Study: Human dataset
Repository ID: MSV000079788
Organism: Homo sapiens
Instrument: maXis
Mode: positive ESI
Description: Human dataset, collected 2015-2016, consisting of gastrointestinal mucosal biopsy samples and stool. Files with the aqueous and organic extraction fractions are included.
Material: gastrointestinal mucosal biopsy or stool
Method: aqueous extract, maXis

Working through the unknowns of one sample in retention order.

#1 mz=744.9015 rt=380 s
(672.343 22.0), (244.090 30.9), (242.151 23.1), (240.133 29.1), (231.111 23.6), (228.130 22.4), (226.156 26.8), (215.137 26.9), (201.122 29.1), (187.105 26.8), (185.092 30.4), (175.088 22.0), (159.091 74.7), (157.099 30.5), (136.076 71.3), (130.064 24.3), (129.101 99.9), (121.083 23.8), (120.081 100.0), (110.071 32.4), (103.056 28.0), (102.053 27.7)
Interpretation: No confident formula. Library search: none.

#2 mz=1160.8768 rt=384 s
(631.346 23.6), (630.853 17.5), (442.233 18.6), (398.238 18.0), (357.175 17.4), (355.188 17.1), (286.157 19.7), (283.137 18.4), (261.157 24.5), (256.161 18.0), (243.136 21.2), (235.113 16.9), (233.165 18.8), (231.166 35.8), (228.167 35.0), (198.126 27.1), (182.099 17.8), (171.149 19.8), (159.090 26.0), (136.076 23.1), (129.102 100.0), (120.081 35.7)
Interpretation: Small ions: 136.076 C8H10NO+. No confident formula. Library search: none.

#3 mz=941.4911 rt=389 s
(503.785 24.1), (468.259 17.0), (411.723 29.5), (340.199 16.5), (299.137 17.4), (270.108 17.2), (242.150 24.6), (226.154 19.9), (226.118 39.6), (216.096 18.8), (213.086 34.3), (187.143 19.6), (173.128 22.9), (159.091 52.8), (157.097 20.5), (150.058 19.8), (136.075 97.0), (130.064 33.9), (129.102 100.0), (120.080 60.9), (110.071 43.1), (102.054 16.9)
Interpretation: Small ions: 102.054 C4H8NO2+. No confident formula. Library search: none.
